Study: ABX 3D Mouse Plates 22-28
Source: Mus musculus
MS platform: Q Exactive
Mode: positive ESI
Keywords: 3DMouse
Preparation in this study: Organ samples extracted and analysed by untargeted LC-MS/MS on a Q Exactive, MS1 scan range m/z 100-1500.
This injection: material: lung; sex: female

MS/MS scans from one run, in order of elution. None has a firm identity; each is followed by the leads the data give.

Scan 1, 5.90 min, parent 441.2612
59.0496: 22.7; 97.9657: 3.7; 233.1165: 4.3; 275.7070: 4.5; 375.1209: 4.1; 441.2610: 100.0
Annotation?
Best ion formula, uncertain: C25H38NaO5+.
Assigned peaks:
  441.2610 C25H38NaO5+ (precursor)
  233.1165 C14H17O3+
  59.0496 C3H7O+
Possible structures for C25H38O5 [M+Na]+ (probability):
  Simvastatin, CCC(C)(C)C(=O)OC1CC(C)C=C2C=CC(C)C(CCC3CC(O)CC(=O)O3)C21 27%
  other 73%

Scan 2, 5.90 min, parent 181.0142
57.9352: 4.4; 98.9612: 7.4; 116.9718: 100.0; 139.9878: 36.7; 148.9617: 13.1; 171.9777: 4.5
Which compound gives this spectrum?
Reads as inorganic or metal-containing ion.

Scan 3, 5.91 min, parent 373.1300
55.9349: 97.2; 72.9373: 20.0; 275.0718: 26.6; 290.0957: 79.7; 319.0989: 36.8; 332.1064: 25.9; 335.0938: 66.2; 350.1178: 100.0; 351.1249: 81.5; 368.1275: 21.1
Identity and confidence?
Probably not a sample metabolite as such: iron adduct ion, FeC17H28NO3Na+.

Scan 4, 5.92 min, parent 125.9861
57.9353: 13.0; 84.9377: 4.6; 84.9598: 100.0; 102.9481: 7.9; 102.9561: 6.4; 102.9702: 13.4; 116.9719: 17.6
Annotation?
Reads as inorganic or metal-containing ion.

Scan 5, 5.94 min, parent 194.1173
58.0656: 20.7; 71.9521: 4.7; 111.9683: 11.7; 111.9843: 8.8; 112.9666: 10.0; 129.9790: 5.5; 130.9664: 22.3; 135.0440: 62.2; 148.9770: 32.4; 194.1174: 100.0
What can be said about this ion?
Tentatively (4-carboxyphenyl)methyl-trimethylazanium, C[N+](C)(C)Cc1ccc(C(=O)O)cc1 (C11H16NO2, [M]+).

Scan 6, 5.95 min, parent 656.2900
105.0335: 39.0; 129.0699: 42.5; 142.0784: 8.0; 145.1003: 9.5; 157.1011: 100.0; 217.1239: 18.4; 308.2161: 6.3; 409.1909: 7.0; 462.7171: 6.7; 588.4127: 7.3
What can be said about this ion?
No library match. No confident formula. Low-mass fragments fit 157.1011 C12H13+, 129.0699 C10H9+.

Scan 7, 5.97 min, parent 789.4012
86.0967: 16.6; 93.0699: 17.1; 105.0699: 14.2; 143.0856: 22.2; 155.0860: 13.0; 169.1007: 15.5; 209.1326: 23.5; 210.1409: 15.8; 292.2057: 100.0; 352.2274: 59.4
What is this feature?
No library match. No confident formula. Low-mass fragments fit 169.1007 C13H13+, 155.0860 C12H11+, 143.0856 C11H11+, 105.0699 C8H9+, 93.0699 C7H9+, 86.0967 C5H12N+.

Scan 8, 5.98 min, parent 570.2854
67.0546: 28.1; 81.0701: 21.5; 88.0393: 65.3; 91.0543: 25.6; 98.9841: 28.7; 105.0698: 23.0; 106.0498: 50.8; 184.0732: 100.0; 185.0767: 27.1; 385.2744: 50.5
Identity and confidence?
A weak lead: LPS 22:6, C28H44NO9P, [M+H]+.
Assigned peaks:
  385.2744 C25H37O3+
  184.0732 C5H15NO4P+
  106.0498 C3H8NO3+
  105.0698 C8H9+
  98.9841 H4O4P+
  91.0543 C7H7+
  88.0393 C3H6NO2+
  81.0701 C6H9+
  67.0546 C5H7+

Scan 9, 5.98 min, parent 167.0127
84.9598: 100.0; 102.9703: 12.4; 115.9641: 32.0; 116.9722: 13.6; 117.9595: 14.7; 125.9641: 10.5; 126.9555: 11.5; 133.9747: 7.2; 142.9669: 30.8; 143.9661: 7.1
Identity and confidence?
Reads as inorganic or metal-containing ion.

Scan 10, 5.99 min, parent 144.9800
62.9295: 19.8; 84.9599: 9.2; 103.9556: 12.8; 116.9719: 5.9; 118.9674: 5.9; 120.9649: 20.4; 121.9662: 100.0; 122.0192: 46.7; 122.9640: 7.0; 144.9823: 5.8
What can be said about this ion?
Reads as inorganic or metal-containing ion.

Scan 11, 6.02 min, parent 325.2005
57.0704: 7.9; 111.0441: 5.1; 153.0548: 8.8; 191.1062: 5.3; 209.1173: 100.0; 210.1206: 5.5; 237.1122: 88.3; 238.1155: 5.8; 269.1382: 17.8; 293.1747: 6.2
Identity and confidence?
Ion C18H29O5+, likely [M+H]+ of C18H28O5; structure open.
Assigned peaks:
  293.1747 C17H25O4+ loss of CH4O
  269.1382 C14H21O5+ loss of C4H8
  237.1122 C13H17O4+ loss of C5H12O
  209.1173 C12H17O3+
  191.1062 C12H15O2+
  153.0548 C8H9O3+
  111.0441 C6H7O2+
  57.0704 C4H9+

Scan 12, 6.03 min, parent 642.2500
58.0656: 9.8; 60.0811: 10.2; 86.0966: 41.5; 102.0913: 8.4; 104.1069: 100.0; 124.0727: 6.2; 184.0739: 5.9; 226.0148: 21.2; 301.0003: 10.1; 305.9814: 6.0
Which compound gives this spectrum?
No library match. No confident formula. Low-mass fragments fit 104.1069 C5H14NO+, 102.0913 C5H12NO+, 86.0966 C5H12N+, 60.0811 C3H10N+, 58.0656 C3H8N+. Often a marker: 104.1069 (choline); isomers are possible.

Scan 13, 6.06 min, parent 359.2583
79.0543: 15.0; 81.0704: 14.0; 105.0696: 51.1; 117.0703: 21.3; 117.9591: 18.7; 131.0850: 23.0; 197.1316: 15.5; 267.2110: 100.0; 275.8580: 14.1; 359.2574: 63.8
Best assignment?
Best ion formula, uncertain: C23H35O3+.
Assigned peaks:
  359.2574 C23H35O3+ (precursor)
  267.2110 C20H27+ loss of C3H8O3
  197.1316 C15H17+
  131.0850 C10H11+
  117.0703 C9H9+
  105.0696 C8H9+
  81.0704 C6H9+
  79.0543 C6H7+
Possible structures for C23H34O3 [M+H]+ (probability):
  CCC(=O)OC1CCC2C3CCC4CC(=O)C=C(C)C4(C)C3CCC12C 10%
  CCC=CCC=CCC=CCC=CCC=CCCCC(=O)OCC1CO1 8%
  CCC(=O)OC1CCC2C3CCC4=CC(=O)C(CC)CC4C3CCC12C 6%
  other 76%

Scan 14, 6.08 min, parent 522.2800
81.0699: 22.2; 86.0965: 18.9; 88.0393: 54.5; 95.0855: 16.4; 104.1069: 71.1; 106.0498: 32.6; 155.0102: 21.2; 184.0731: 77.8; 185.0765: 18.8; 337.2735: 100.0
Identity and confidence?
A weak lead: LPS 18:2, C24H44NO9P, [M+H]+.
Assigned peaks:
  337.2735 C21H37O3+
  184.0731 C5H15NO4P+
  155.0102 C3H8O5P+
  106.0498 C3H8NO3+
  104.1069 C5H14NO+
  95.0855 C7H11+
  88.0393 C3H6NO2+
  86.0965 C5H12N+
  81.0699 C6H9+

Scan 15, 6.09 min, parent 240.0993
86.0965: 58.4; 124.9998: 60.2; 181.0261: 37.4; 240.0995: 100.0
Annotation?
[M]+ of C8H19NO5P; a weak lead is C[N+](C)(C)CCOP(=O)(O)OCCC=O or something close to it. Class: Organic phosphoric acids and derivatives.
Assigned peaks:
  240.0995 C8H19NO5P+ (precursor)
  181.0261 C5H10O5P+ loss of C3H9N
  124.9998 C2H6O4P+
  86.0965 C5H12N+
Possible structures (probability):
  Glycero-3-phosphocholine, C[N+](C)(C)CCOP(=O)([O-])OCC(O)CO as [M+H-H2O]+ 30%
  C[N+](C)(C)CCOP(=O)(O)OCCC=O as [M]+ 21%
  C[N+](C)(C)CCOP(=O)([O-])OCC1CO1 as [M+H]+ 6%
  2-oxopropyl 2-(trimethylazaniumyl)ethyl phosphate, CC(=O)COP(=O)([O-])OCC[N+](C)(C)C as [M]+ 6%
  other 37%

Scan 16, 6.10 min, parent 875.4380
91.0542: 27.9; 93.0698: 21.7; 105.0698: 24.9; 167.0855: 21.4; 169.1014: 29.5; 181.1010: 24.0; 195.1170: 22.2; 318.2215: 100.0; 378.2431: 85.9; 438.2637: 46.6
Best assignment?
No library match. No confident formula. Low-mass fragments fit 169.1014 C13H13+, 105.0698 C8H9+, 93.0698 C7H9+, 91.0542 C7H7+. Often a marker: 91.0542 (benzyl or tropylium); isomers are possible.

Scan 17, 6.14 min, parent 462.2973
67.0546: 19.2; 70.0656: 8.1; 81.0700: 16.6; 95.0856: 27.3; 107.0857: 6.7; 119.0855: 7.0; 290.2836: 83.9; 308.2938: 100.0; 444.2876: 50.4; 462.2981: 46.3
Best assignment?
Likely the lipid LPE O-18:3 (C23H44NO6P, [M+H]+).
Assigned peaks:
  462.2981 C23H45NO6P+ (precursor)
  444.2876 C23H43NO5P+ loss of H2O
  308.2938 C20H38NO+
  290.2836 C20H36N+
  119.0855 C9H11+
  107.0857 C8H11+
  95.0856 C7H11+
  81.0700 C6H9+
  70.0656 C4H8N+
  67.0546 C5H7+

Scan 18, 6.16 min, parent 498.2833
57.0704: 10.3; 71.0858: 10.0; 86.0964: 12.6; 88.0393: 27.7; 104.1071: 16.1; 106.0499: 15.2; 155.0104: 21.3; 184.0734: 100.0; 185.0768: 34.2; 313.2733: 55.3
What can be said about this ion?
A weak lead: LPS 16:0, C22H44NO9P, [M+H]+.
Assigned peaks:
  313.2733 C19H37O3+
  184.0734 C5H15NO4P+
  155.0104 C3H8O5P+
  106.0499 C3H8NO3+
  104.1071 C5H14NO+
  88.0393 C3H6NO2+
  86.0964 C5H12N+
  71.0858 C5H11+
  57.0704 C4H9+

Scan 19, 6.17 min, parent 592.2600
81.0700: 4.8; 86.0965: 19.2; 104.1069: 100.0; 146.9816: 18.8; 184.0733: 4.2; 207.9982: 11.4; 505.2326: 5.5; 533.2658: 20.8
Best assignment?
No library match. No confident formula. Low-mass fragments fit 104.1069 C5H14NO+, 86.0965 C5H12N+. Often a marker: 104.1069 (choline); isomers are possible.

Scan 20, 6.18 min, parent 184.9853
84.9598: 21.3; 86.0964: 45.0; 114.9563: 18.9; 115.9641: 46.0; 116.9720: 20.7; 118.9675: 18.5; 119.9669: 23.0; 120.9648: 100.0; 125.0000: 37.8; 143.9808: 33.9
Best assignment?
Reads as inorganic or metal-containing ion.

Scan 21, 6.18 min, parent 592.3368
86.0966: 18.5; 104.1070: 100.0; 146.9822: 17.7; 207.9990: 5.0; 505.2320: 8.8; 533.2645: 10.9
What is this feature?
Likely the lipid LPC 22:5 (C30H52NO7P, [M+Na]+).
Assigned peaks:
  533.2645 C27H43NaO7P+ loss of C3H9N
  505.2320 C25H39NaO7P+ loss of C5H13N
  207.9990 C3H8NNaO6P+
  146.9822 C2H5NaO4P+
  104.1070 C5H14NO+
  86.0966 C5H12N+

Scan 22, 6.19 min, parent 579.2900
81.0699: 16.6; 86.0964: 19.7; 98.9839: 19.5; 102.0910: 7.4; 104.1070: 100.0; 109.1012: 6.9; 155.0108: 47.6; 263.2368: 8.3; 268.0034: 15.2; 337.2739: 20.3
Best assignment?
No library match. No confident formula. Low-mass fragments fit 109.1012 C8H13+, 104.1070 C5H14NO+, 102.0910 C5H12NO+, 86.0964 C5H12N+, 81.0699 C6H9+. Often a marker: 104.1070 (choline), 86.0964 (leucine or isoleucine immonium); isomers are possible.

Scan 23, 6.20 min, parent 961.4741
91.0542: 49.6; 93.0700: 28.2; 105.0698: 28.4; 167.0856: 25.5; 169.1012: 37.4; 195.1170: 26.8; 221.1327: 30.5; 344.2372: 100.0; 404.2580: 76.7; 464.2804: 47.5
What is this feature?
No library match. No confident formula. Low-mass fragments fit 169.1012 C13H13+, 105.0698 C8H9+, 93.0700 C7H9+, 91.0542 C7H7+. Often a marker: 91.0542 (benzyl or tropylium); isomers are possible.

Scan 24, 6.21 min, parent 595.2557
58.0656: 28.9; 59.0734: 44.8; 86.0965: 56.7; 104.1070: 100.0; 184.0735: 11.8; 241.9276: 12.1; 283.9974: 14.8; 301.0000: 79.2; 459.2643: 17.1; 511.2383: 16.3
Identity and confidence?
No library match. No confident formula. Low-mass fragments fit 104.1070 C5H14NO+, 86.0965 C5H12N+, 58.0656 C3H8N+. Often a marker: 104.1070 (choline); isomers are possible.

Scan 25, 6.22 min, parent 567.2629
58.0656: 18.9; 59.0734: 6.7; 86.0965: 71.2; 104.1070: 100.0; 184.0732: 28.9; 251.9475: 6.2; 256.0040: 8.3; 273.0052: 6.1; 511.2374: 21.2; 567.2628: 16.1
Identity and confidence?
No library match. No confident formula. Low-mass fragments fit 104.1070 C5H14NO+, 86.0965 C5H12N+, 58.0656 C3H8N+. Often a marker: 104.1070 (choline); isomers are possible.

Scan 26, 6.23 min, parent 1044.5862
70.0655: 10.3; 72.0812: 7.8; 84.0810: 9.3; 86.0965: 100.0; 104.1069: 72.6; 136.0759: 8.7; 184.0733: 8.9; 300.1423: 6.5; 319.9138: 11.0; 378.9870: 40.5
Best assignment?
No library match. No confident formula. Low-mass fragments fit 136.0759 C8H10NO+, 104.1069 C5H14NO+, 86.0965 C5H12N+, 84.0810 C5H10N+, 72.0812 C4H10N+, 70.0655 C4H8N+. Often a marker: 104.1069 (choline); isomers are possible.

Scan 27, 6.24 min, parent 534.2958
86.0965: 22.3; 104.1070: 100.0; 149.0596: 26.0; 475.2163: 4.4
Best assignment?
Likely the lipid LPC 16:0 (C24H50NO7P, [M+K]+). A better scan would help confirm this.
Assigned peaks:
  149.0596 C9H9O2+
  104.1070 C5H14NO+
  86.0965 C5H12N+

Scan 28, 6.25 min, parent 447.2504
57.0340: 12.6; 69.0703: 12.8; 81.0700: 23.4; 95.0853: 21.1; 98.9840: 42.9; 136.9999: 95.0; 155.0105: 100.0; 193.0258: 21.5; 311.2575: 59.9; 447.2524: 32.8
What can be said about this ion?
Best ion formula, uncertain: C22H40O7P+. Another ion of the same compound would help confirm this.
Assigned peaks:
  447.2524 C22H40O7P+ (precursor)
  311.2575 C19H35O3+
  193.0258 C6H10O5P+
  155.0105 C3H8O5P+
  136.9999 C3H6O4P+
  98.9840 H4O4P+
  95.0853 C7H11+
  81.0700 C6H9+
  69.0703 C5H9+
  57.0340 C3H5O+

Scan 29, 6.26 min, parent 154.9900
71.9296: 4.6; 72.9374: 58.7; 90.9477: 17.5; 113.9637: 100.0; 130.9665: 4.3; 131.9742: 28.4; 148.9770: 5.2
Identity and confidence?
Reads as inorganic or metal-containing ion.

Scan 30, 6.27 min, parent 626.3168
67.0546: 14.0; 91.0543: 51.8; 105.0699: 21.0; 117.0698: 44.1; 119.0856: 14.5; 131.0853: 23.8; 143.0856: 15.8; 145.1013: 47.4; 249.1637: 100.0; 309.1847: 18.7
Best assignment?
Best ion formula, uncertain: C31H48NO12+.
Assigned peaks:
  309.1847 C21H25O2+
  249.1637 C19H21+
  145.1013 C11H13+
  143.0856 C11H11+
  131.0853 C10H11+
  119.0856 C9H11+
  117.0698 C9H9+
  105.0699 C8H9+
  91.0543 C7H7+
  67.0546 C5H7+

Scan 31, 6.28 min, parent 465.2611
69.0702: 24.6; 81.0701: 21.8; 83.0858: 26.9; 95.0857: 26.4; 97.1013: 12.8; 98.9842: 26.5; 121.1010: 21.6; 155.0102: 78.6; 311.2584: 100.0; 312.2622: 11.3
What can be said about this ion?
A weak lead: LPG 16:1, C22H43O9P, [M+H-H2O]+.
Assigned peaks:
  311.2584 C19H35O3+
  155.0102 C3H8O5P+
  121.1010 C9H13+
  98.9842 H4O4P+
  97.1013 C7H13+
  95.0857 C7H11+
  83.0858 C6H11+
  81.0701 C6H9+
  69.0702 C5H9+

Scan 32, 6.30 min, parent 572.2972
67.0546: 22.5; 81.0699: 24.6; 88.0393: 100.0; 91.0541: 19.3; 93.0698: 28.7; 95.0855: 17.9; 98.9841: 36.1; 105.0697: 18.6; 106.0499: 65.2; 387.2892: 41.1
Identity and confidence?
A weak lead: LPS 22:5, C28H46NO9P, [M+H]+.
Assigned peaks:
  387.2892 C25H39O3+
  106.0499 C3H8NO3+
  105.0697 C8H9+
  98.9841 H4O4P+
  95.0855 C7H11+
  93.0698 C7H9+
  91.0541 C7H7+
  88.0393 C3H6NO2+
  81.0699 C6H9+
  67.0546 C5H7+

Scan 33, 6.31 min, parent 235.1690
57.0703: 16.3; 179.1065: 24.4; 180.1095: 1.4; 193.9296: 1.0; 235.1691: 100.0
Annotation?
[M+H]+ of C15H22O2, probably 3,5-Ditert-butyl-4-hydroxybenzaldehyde, CC(C)(C)c1cc(C=O)cc(C(C)(C)C)c1O.
Assigned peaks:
  235.1691 C15H23O2+ (precursor)
  179.1065 C11H15O2+ loss of C4H8
  57.0703 C4H9+
Possible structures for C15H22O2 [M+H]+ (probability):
  3,5-Ditert-butyl-4-hydroxybenzaldehyde, CC(C)(C)c1cc(C=O)cc(C(C)(C)C)c1O 87%
  3,5-Di-tert-butylsalicylaldehyde, CC(C)(C)c1cc(C=O)c(O)c(C(C)(C)C)c1 6%
  other 7%

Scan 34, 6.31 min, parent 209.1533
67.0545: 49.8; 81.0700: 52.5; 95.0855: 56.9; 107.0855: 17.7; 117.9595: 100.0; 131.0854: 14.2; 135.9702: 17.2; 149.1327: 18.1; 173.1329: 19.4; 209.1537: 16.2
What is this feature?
Ion formula C13H21O2+; adduct and structure open.
Assigned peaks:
  209.1537 C13H21O2+ (precursor)
  173.1329 C13H17+ loss of 2 H2O
  149.1327 C11H17+ loss of C2H4O2
  131.0854 C10H11+ loss of C3H10O2
  107.0855 C8H11+
  95.0855 C7H11+
  81.0700 C6H9+
  67.0545 C5H7+
